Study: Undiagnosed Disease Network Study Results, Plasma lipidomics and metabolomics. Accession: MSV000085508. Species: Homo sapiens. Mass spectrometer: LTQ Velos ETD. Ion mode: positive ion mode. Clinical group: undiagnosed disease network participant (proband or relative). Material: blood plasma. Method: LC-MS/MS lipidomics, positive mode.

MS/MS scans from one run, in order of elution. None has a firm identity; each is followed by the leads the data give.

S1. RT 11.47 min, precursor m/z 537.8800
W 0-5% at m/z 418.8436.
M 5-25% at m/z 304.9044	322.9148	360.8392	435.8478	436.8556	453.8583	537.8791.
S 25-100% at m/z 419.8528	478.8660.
Likely inorganic or metal-containing ion.

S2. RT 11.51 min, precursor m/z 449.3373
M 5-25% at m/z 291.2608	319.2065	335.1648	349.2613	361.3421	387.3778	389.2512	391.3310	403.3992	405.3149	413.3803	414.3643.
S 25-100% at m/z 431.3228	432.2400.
Ion formula probably C26H45N2O4+.

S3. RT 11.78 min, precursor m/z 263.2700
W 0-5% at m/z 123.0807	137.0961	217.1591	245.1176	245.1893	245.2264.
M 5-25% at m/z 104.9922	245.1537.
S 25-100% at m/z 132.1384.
Ion formula probably C14H35N2O2+.
Annotated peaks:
- 132.1384 C7H18NO+

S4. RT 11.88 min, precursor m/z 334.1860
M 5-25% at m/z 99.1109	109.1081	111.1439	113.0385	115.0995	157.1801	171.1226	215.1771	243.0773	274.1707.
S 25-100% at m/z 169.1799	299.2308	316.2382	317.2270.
Low-mass fragments fit 113.0385 C9H5+. No formula scored well. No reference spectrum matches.

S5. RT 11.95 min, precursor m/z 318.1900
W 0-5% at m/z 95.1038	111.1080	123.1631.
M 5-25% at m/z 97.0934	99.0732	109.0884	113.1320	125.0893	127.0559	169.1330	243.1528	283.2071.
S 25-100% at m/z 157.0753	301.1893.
Ion formula probably C15H28NO6+. A better scan would help confirm this.
Annotated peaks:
- 113.1320 C8H17+

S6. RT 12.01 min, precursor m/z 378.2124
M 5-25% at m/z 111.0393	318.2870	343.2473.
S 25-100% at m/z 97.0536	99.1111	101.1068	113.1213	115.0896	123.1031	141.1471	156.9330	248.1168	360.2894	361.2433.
Low-mass fragments fit 101.1068 C5H13N2+. No formula scored well. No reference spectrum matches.

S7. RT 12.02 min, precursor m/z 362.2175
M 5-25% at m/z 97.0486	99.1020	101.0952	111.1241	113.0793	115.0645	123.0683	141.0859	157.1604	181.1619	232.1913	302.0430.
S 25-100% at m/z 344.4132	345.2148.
Composition C17H32NO7+; not identified further. A better scan would help confirm this.
Annotated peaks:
- 232.1913 C12H26NO3+
- 101.0952 C6H13O+

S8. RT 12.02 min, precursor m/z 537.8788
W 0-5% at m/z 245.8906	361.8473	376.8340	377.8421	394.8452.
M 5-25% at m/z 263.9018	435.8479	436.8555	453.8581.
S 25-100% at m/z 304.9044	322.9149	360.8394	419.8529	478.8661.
Likely inorganic or metal-containing ion.

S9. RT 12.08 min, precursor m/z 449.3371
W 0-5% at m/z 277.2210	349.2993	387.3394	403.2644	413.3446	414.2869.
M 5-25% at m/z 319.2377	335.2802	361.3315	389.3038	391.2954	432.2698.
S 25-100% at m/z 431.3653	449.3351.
Ion formula probably C26H45N2O4+. A better scan would help confirm this.

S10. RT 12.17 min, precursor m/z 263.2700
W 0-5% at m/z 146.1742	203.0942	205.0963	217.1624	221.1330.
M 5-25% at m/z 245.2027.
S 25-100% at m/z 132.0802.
Ion formula probably C14H35N2O2+. A better scan would help confirm this.

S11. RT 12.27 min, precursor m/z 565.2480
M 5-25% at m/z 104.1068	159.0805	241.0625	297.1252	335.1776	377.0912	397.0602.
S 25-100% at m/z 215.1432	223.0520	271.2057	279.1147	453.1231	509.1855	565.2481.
Ion formula probably C29H43O7P2+.
Annotated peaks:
- 565.2481 C29H43O7P2+ precursor
- 509.1855 C25H35O7P2+ loss of C4H8
- 453.1231 C21H27O7P2+
- 397.0602 C17H19O7P2+
- 377.0912 C15H23O7P2+
- 335.1776 C19H28O3P+
- 297.1252 C15H22O4P+
- 279.1147 C15H20O3P+
- 271.2057 C19H27O+
- 241.0625 C11H14O4P+
- 223.0520 C11H12O3P+
- 215.1432 C15H19O+
- 159.0805 C11H11O+

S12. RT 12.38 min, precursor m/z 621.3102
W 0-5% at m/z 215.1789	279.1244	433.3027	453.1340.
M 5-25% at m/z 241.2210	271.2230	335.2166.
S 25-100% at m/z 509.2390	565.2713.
Composition C33H51O7P2+; not identified further. A better scan would help confirm this. Some main peaks are unassigned, so the spectrum may be mixed.

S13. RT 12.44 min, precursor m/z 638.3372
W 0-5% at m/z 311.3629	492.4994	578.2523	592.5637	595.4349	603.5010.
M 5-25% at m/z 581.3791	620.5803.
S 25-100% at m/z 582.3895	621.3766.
Ion formula probably C33H54NO7P2+. Another ion of the same compound would help confirm this. Some main peaks are unassigned, so the spectrum may be mixed.

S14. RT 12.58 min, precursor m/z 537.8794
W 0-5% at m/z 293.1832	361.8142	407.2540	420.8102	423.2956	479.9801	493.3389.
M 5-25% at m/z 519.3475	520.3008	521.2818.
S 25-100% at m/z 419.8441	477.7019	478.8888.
Likely inorganic or metal-containing ion. A better scan would help confirm this.

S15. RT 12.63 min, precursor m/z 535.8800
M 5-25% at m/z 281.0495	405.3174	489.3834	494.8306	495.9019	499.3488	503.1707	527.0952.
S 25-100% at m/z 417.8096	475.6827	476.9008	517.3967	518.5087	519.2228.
Likely inorganic or metal-containing ion. A better scan would help confirm this.

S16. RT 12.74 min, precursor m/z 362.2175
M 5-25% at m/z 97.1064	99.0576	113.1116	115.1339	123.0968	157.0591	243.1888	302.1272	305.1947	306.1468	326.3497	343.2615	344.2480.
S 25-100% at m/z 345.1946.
Composition C17H32NO7+; not identified further. A better scan would help confirm this.

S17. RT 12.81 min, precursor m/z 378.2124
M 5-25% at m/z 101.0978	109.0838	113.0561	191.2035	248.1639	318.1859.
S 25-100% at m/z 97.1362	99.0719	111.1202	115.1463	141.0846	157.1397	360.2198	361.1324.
Ion formula probably C17H32NO8+. A better scan would help confirm this.

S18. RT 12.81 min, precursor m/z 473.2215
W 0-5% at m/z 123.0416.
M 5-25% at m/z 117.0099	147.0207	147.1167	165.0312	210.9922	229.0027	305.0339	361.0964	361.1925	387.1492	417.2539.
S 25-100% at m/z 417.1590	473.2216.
Neutral losses: C4H8 to 417.1590. Low-mass fragments fit 147.1167 C11H15+. No formula scored well. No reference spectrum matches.

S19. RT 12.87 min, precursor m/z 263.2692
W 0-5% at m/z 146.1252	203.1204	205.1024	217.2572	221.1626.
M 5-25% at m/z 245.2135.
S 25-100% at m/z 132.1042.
Ion formula probably C14H35N2O2+. A better scan would help confirm this. Some main peaks are unassigned, so the spectrum may be mixed.

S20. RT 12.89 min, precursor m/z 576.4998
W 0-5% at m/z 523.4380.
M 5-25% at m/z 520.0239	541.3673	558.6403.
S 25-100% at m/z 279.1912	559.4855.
Ion formula probably C36H66NO4+. A better scan would help confirm this. Some main peaks are unassigned, so the spectrum may be mixed.

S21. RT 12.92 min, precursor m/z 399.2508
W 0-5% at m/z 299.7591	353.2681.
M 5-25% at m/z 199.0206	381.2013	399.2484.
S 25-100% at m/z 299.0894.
Composition C18H40O7P+; not identified further. A better scan would help confirm this. Some main peaks are unassigned, so the spectrum may be mixed.

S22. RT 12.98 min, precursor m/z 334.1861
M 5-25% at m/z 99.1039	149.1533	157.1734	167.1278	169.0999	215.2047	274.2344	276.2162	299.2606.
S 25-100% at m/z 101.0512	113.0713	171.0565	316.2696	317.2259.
Ion formula probably C15H28NO7+. A better scan would help confirm this. Some main peaks are unassigned, so the spectrum may be mixed.

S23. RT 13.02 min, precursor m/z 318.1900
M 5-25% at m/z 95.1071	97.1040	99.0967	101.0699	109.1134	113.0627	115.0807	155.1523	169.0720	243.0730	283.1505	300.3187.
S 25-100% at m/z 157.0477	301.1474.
Composition C15H28NO6+; not identified further. A better scan would help confirm this. Some main peaks are unassigned, so the spectrum may be mixed.

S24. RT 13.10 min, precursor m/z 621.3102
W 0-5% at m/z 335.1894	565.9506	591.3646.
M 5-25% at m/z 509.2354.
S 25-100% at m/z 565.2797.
Composition C33H51O7P2+; not identified further. A better scan would help confirm this.

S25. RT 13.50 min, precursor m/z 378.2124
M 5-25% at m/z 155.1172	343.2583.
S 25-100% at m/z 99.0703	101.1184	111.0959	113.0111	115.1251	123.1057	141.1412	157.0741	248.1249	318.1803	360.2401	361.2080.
Ion formula probably C17H32NO8+. A better scan would help confirm this.

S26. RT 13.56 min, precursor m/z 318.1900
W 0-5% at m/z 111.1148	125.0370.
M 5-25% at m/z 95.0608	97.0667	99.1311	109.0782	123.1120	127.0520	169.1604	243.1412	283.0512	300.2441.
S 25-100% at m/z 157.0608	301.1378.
Composition C15H28NO6+; not identified further. A better scan would help confirm this. Some main peaks are unassigned, so the spectrum may be mixed.

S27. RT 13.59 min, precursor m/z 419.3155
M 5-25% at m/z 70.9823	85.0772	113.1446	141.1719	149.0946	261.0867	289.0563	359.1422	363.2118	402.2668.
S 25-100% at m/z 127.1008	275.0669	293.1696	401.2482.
Ion formula probably C26H43O4+. A better scan would help confirm this. Some main peaks are unassigned, so the spectrum may be mixed.

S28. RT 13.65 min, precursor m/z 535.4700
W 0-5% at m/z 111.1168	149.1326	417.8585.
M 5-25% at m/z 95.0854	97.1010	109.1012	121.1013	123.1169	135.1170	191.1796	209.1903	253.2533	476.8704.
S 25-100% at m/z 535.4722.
Ion formula probably C34H63O4+.
Annotated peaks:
- 535.4722 C34H63O4+ precursor
- 253.2533 C17H33O+
- 209.1903 C14H25O+
- 191.1796 C14H23+
- 149.1326 C11H17+
- 135.1170 C10H15+
- 123.1169 C9H15+
- 121.1013 C9H13+
- 111.1168 C8H15+
- 109.1012 C8H13+
- 97.1010 C7H13+
- 95.0854 C7H11+

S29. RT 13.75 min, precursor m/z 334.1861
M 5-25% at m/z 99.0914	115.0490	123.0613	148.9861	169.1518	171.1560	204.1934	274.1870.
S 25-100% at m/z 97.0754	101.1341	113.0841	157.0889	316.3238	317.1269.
Low-mass fragments fit 99.0914 C5H11N2+, 97.0754 C5H9N2+. No formula scored well. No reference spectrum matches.
